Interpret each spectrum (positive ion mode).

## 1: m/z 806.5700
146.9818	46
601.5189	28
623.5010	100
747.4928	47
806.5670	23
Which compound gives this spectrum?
Best ion formula, uncertain: C46H81NO8P+. This scan alone may not settle the call. Observed at 1172 s.
Peak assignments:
601.5189 C39H69O4+
623.5010 C34H72O7P+ (C12H9NO lost)
806.5670 precursor

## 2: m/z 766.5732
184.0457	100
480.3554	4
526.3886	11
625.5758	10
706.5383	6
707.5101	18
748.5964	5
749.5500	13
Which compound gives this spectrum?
Best ion formula, uncertain: C44H81NO7P+. This scan alone may not settle the call. Observed at 1186 s.

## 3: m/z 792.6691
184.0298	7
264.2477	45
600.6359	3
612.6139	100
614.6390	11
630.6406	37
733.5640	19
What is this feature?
Composition C48H90NO7+; not identified further. This scan alone may not settle the call. Observed at 1194 s.

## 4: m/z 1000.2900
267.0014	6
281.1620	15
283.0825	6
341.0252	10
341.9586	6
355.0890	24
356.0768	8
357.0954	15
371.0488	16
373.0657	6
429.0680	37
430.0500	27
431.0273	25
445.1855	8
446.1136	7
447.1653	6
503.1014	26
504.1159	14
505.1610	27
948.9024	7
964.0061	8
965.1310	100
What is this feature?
Likely siloxane background ion. This scan alone may not settle the call. Observed at 1147 s.

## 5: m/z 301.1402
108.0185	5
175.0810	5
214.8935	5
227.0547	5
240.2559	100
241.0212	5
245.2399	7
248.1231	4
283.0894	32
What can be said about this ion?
Composition C16H22NaO4+; not identified further. Another ion of the same compound would help confirm this. Observed at 1180 s.

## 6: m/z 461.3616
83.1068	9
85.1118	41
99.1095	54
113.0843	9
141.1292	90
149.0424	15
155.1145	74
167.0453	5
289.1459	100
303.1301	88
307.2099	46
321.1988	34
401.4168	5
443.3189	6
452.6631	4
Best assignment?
Composition C29H49O4+; not identified further. This scan alone may not settle the call. Some main peaks are unassigned, so the spectrum may be mixed. Observed at 1186 s.

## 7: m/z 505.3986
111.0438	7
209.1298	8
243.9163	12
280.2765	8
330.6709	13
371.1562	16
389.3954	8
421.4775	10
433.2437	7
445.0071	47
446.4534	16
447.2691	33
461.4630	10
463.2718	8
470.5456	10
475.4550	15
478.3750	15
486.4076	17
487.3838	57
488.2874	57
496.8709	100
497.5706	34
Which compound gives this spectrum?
Best ion formula, uncertain: C30H53N2O4+. This scan alone may not settle the call. Some main peaks are unassigned, so the spectrum may be mixed. Observed at 1169 s.

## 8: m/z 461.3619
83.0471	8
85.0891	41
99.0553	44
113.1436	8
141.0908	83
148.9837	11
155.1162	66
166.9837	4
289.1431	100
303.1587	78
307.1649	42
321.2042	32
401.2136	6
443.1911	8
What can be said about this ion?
Composition C29H49O4+; not identified further. This scan alone may not settle the call. Some main peaks are unassigned, so the spectrum may be mixed. Observed at 1163 s.

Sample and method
Sample origin: Homo sapiens
Instrument: LTQ Velos ETD
Method: lipidomics LC-MS/MS positive mode
Clinical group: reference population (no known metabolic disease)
Material: cerebrospinal fluid
Data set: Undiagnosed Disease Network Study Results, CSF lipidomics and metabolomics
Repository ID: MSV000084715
